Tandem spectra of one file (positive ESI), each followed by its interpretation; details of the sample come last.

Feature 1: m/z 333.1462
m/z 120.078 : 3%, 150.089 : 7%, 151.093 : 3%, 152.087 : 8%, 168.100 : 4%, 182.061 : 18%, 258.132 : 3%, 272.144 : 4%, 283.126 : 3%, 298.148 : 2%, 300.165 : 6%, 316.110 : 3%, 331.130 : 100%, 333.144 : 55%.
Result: Best ion formula, uncertain: C20H22NaO3+. Another ion of the same compound would help confirm this. It comes off at 165 s.

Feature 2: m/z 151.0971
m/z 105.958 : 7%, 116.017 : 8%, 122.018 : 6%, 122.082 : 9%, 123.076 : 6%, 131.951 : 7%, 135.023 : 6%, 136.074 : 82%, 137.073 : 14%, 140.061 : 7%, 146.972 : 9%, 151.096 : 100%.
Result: Best ion formula, uncertain: C6H15O4+. This scan alone may not settle the call. Estimated probability 0.72. It comes off at 166 s.
Candidates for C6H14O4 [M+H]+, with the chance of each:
Triethylene glycol, OCCOCCOCCO: 0.09
4-(hydroxymethyl)pentane-1,2,5-triol, OCC(O)CC(CO)CO: 0.03
something else: 0.88

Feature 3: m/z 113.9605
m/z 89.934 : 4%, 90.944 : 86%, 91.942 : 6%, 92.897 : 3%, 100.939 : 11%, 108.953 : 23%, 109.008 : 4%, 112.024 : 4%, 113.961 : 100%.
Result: Reads as inorganic or metal-containing ion. Estimated probability 0.80. It comes off at 170 s.

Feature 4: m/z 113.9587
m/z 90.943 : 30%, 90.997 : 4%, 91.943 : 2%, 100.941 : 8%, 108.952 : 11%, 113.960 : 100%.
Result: Reads as inorganic or metal-containing ion. This scan alone may not settle the call. Estimated probability 0.77. It comes off at 171 s.

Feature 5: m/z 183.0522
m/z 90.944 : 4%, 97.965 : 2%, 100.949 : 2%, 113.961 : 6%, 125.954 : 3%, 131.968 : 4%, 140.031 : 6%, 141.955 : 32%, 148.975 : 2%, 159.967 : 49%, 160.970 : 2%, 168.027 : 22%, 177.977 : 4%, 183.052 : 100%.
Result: Reads as inorganic or metal-containing ion. Estimated probability 0.80. It comes off at 173 s.

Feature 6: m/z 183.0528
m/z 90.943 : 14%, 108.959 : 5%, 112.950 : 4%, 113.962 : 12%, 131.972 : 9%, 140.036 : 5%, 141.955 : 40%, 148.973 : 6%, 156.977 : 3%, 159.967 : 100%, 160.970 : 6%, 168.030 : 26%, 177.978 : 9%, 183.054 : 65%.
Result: Reads as inorganic or metal-containing ion. Estimated probability 0.80. It comes off at 175 s.

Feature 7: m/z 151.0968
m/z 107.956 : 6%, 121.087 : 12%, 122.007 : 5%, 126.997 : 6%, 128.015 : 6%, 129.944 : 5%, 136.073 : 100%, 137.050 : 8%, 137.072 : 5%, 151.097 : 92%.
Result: Best ion formula, uncertain: C6H15O4+. This scan alone may not settle the call. Estimated probability 0.70. It comes off at 175 s.
Annotated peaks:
151.097 C6H15O4+ (precursor)
121.087 C5H13O3+ (CH2O lost)
Candidates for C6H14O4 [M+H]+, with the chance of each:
Triethylene glycol, OCCOCCOCCO: 0.09
4-(hydroxymethyl)pentane-1,2,5-triol, OCC(O)CC(CO)CO: 0.03
something else: 0.88

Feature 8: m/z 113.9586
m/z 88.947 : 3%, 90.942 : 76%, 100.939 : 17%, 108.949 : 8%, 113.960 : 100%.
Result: Reads as inorganic or metal-containing ion. This scan alone may not settle the call. Estimated probability 0.74. It comes off at 179 s.

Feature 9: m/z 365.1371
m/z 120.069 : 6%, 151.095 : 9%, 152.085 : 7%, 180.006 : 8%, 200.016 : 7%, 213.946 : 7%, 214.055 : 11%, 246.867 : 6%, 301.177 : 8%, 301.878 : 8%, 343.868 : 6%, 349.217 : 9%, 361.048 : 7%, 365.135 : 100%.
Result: Best ion formula, uncertain: C20H22NaO5+. Another ion of the same compound would help confirm this. It comes off at 181 s.

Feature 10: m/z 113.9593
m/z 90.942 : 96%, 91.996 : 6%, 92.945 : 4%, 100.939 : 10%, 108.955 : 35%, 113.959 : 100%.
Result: Reads as inorganic or metal-containing ion. Estimated probability 0.80. It comes off at 181 s.

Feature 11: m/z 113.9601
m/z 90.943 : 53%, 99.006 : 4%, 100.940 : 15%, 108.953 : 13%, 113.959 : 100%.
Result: Reads as inorganic or metal-containing ion. Estimated probability 0.80. It comes off at 188 s.

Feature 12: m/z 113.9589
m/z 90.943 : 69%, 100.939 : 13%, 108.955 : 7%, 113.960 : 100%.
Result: Reads as inorganic or metal-containing ion. This scan alone may not settle the call. Estimated probability 0.78. It comes off at 189 s.

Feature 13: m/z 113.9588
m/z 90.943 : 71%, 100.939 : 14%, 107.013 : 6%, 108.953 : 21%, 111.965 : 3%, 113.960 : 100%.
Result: Reads as inorganic or metal-containing ion. This scan alone may not settle the call. Estimated probability 0.78. It comes off at 190 s.

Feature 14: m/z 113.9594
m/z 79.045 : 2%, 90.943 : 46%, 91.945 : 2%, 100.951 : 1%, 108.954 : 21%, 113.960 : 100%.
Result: Reads as inorganic or metal-containing ion. This scan alone may not settle the call. Estimated probability 0.78. It comes off at 190 s.

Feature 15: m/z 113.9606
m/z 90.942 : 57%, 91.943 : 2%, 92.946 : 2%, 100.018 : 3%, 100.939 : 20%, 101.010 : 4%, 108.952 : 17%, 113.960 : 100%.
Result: Reads as inorganic or metal-containing ion. Estimated probability 0.80. It comes off at 197 s.

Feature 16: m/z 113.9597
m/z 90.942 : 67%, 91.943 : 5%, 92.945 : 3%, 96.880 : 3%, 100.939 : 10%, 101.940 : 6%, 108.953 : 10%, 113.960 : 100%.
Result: Reads as inorganic or metal-containing ion. Estimated probability 0.80. It comes off at 198 s.

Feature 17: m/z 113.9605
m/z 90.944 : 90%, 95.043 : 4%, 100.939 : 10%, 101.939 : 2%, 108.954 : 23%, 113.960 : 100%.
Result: Reads as inorganic or metal-containing ion. Estimated probability 0.80. It comes off at 199 s.

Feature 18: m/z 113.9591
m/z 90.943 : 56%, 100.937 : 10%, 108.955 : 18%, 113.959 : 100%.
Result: Reads as inorganic or metal-containing ion. Estimated probability 0.80. It comes off at 200 s.

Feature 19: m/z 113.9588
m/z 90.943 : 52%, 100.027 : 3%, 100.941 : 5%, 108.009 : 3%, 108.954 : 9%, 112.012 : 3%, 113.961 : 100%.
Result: Reads as inorganic or metal-containing ion. Estimated probability 0.80. It comes off at 201 s.

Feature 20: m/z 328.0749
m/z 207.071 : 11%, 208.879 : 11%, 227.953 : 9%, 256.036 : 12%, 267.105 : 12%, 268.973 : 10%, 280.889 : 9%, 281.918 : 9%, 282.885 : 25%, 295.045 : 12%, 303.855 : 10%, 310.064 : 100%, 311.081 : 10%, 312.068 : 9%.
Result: Losses from the precursor: H2O to 310.064. Tentative formulas, best first: C12H14N3O8+ 0.39. It comes off at 213 s.

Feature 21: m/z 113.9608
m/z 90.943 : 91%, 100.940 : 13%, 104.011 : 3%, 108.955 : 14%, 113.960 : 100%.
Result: Reads as inorganic or metal-containing ion. Estimated probability 0.80. It comes off at 238 s.

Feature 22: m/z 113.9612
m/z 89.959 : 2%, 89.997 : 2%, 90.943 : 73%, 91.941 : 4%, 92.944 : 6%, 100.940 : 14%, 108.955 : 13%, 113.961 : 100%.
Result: Reads as inorganic or metal-containing ion. Estimated probability 0.80. It comes off at 239 s.

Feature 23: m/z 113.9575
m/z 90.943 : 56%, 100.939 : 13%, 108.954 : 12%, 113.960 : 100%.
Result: Reads as inorganic or metal-containing ion. This scan alone may not settle the call. Estimated probability 0.73. It comes off at 241 s.

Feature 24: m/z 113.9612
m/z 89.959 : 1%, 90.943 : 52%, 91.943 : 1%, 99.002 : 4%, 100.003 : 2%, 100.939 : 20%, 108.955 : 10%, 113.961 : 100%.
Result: Reads as inorganic or metal-containing ion. Estimated probability 0.80. It comes off at 241 s.

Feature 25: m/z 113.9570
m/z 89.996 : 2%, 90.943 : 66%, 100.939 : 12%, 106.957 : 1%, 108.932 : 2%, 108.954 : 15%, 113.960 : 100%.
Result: Reads as inorganic or metal-containing ion. This scan alone may not settle the call. Estimated probability 0.70. It comes off at 244 s.

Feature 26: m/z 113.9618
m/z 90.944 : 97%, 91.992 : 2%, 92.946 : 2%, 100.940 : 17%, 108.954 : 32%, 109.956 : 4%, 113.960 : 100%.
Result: Reads as inorganic or metal-containing ion. Estimated probability 0.80. It comes off at 245 s.

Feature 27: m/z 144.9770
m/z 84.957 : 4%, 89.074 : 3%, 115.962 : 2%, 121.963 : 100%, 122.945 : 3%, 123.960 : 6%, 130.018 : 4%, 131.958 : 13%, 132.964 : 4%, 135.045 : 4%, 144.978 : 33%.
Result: Reads as inorganic or metal-containing ion. Estimated probability 0.80. It comes off at 258 s.

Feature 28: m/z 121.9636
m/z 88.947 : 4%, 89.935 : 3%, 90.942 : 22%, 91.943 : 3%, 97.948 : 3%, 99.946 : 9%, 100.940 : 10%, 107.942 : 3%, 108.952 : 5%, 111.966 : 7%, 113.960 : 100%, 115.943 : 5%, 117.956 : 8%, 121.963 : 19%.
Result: Reads as inorganic or metal-containing ion. Estimated probability 0.80. It comes off at 268 s.

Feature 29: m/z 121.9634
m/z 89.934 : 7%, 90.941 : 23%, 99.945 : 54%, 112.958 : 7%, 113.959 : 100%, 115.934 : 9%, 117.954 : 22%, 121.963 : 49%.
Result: Reads as inorganic or metal-containing ion. Estimated probability 0.80. It comes off at 270 s.

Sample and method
Species: Homo sapiens
MS platform: maXis
Run type: standard
Title: DrugMetabolism
